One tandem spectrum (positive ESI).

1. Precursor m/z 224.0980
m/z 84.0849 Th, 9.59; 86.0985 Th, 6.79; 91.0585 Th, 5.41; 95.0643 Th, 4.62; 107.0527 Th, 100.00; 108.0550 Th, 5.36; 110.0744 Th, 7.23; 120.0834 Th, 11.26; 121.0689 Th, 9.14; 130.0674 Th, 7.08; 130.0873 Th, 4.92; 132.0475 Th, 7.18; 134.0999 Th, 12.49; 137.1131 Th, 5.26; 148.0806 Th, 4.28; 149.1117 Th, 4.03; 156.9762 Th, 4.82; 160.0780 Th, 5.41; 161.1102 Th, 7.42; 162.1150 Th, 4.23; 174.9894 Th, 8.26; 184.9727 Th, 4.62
No confident match or formula. tR 2.8 min.

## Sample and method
Source: Mus musculus
Mass spectrometer: impact
Study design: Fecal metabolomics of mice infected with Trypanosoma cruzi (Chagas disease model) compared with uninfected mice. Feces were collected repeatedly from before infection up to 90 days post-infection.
Infection phase: post
Method: LC-MS C18 positive ESI, maXis Impact
Extract: 50% methanol
Treatment: uninfected control
Material: feces
Time: day 7 post-infection
Latitude and longitude as deposited: 32.84 N, 117.26 W
Health: healthy
